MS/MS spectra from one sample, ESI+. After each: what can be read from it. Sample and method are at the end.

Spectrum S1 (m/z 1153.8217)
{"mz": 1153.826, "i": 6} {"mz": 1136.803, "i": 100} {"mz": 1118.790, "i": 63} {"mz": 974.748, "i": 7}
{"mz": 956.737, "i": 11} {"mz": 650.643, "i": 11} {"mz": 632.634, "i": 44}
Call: Ion C60H117N2O18+, likely [M+NH4]+ of C60H113NO18; structure open. Class: Sphingolipids. (p = 0.98). Observed at 8.0 min.
Peak formulas, by exact mass: 650.643 C42H84NO3+ | 956.737 C54H102NO12+ | 974.748 C54H104NO13+ | 1118.790 C60H112NO17+ (loss of H2O + NH3) | 1136.803 C60H114NO18+ (loss of NH3) | 1153.826 precursor
Structure candidates for C60H113NO18 [M+NH4]+, most likely first: 0.18 CCCCCCCCCCCCCC=CC(O)C(COC1OC(CO)C(O)C(OC2OC(CO)C(O)C(O)C2O)C1OC1OC(CO)C(O)C(O)C1O)NC(=O)CCCCCCCCCCCCCCCCCCCCCCC | 0.13 iGb3Cer d18:0/24:1, CCCCCCCCC=CCCCCCCCCCCCCCC(=O)NC(COC1OC(CO)C(OC2OC(CO)C(O)C(OC3OC(CO)C(O)C(O)C3O)C2O)C(O)C1O)C(O)CCCCCCCCCCCCCCC | 0.11 CCCCCCCCCCCCCC=CC(O)C(COC1OC(CO)C(OC2OC(CO)C(OC3OC(CO)C(O)C(O)C3O)C(O)C2O)C(O)C1O)NC(=O)CCCCCCCCCCCCCCCCCCCCCCC | 0.07 CCCCCCCCCCCCCCCCCCCCCCCCCCCCCCCCCC=CC(O)C(COC1OC(CO)C(OC2OC(CO)C(OC3OC(CO)C(O)C(O)C3O)C(O)C2O)C(O)C1O)NC(=O)CCC | 0.05 CCCCCCCCCCCCCC=CC(O)C(COC1OC(COC2OC(CO)C(OC3OC(CO)C(O)C(O)C3O)C(O)C2O)C(O)C(O)C1O)NC(=O)CCCCCCCCCCCCCCCCCCCCCCC | 0.46 none of these

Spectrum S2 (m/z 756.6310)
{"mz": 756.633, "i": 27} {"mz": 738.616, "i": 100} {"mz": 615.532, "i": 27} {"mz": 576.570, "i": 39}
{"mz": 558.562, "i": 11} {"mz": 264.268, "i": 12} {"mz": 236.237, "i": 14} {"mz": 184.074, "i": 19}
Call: The ion is C44H86NO8+. Observed at 7.5 min.

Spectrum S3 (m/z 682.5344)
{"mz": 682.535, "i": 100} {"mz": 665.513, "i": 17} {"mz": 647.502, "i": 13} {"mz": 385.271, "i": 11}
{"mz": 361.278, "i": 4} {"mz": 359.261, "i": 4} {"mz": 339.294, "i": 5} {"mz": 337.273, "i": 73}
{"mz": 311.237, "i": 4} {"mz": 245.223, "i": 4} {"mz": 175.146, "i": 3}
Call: Losses from the precursor: NH3 to 665.513, H2O + NH3 to 647.502. No confident formula. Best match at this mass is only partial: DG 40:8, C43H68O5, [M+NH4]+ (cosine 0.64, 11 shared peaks). Observed at 7.2 min.

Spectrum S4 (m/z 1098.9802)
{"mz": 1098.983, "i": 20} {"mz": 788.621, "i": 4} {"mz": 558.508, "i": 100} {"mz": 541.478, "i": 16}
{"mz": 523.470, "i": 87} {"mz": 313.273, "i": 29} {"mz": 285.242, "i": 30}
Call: The ion is C66H132NO10+. Another ion of the same compound would help confirm this. Some main peaks are unassigned, so the spectrum may be mixed. Observed at 7.4 min.

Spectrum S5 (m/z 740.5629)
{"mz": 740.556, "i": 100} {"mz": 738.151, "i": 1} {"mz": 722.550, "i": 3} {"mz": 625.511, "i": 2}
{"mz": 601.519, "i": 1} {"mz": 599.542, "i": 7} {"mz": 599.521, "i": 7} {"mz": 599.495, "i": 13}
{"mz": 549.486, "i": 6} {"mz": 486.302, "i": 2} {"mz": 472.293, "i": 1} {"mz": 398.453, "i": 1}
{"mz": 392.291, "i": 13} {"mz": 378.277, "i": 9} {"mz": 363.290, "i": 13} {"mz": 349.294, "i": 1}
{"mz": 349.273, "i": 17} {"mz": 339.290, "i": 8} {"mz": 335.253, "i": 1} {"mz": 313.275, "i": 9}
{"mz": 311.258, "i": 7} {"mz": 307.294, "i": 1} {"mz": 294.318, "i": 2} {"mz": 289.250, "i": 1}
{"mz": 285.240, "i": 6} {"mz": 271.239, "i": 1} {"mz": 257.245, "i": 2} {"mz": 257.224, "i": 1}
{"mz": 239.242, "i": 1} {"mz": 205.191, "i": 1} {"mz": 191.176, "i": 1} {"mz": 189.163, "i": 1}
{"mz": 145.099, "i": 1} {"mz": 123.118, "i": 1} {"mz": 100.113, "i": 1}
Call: Best ion formula, uncertain: C42H79NO7P+. This scan alone may not settle the call. (p = 0.52). Observed at 7.4 min.
Peak formulas, by exact mass: 100.113 C6H14N+ | 189.163 C14H21+ | 294.318 C20H40N+ | 311.258 C19H35O3+ | 313.275 C19H37O3+ | 339.290 C21H39O3+ | 349.273 C22H37O3+ | 363.290 C23H39O3+ | 392.291 C20H43NO4P+ | 549.486 C35H65O4+ | 599.542 C40H71O3+ | 601.519 C39H69O4+ | 722.550 C42H77NO6P+ (loss of H2O) | 740.556 precursor

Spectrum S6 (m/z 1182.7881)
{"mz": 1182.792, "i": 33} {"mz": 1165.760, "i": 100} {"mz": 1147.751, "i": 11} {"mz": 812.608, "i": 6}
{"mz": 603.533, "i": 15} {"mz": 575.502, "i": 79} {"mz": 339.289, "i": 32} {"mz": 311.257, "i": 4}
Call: Ion C61H118NO16P2+, likely [M+NH4]+ of C61H114O16P2; structure open. (p = 0.73). Observed at 7.4 min.
Peak formulas, by exact mass: 311.257 C19H35O3+ | 339.289 C21H39O3+ | 1147.751 C61H113O15P2+ (loss of H2O + NH3) | 1165.760 C61H115O16P2+ (loss of NH3) | 1182.792 precursor
Structure candidates for C61H114O16P2 [M+NH4]+, most likely first: 0.10 CCCCCCC=CCCCCCCCC(=O)OC(COC(=O)CCCCCCCC=CCCCCCCCC)COP(=O)(O)OCC(O)COP(=O)(O)OCC(O)COC(=O)CCCCCCCC=CCCCCCCCC | 0.04 CCCC=CCC=CCCCCCCCC(=O)OC(COC(=O)CCCCCCCCCCCCCCCCC)COP(=O)(O)OCC(O)COP(=O)(O)OCC(O)COC(=O)CCCCCCCC=CCCCCCCCC | 0.04 CCCCCCC=CCCCCCCCCCC(=O)OCC(O)COP(=O)(O)OCC(O)COP(=O)(O)OCC(COC(=O)CCCCCCCCCC=CCCCCCC)OC(=O)CCCCCCCC=CCCCCCC | 0.82 none of these

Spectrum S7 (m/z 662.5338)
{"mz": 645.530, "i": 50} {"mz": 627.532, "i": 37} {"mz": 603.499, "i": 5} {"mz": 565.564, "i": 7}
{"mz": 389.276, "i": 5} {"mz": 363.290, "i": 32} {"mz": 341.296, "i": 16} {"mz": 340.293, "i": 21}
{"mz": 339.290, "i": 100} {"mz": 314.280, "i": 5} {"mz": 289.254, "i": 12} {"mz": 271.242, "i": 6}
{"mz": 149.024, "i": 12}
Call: Best ion formula, uncertain: C40H72NO6+. (p = 0.51). Observed at 7.8 min.
Peak formulas, by exact mass: 149.024 C8H5O3+ | 271.242 C20H31+ | 289.254 C20H33O+ | 339.290 C21H39O3+ | 363.290 C23H39O3+ | 603.499 C38H67O5+ (loss of C2H5NO) | 645.530 C40H71NO5+•

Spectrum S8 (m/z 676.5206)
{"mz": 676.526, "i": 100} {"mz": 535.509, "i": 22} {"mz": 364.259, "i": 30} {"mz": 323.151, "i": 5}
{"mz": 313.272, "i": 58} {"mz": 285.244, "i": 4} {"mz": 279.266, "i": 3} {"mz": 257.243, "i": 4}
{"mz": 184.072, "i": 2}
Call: A weak lead: PE O-32:1, C37H74NO7P, [M+H]+. (p = 0.62). Observed at 7.2 min.
Peak formulas, by exact mass: 285.244 C17H33O3+ | 313.272 C19H37O3+ | 364.259 C18H39NO4P+ | 535.509 C35H67O3+ | 676.526 precursor

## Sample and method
Sample origin: Homo sapiens
Method: positive mode QTOF
Material: cultured liver cells
Strain: HepG2
Title: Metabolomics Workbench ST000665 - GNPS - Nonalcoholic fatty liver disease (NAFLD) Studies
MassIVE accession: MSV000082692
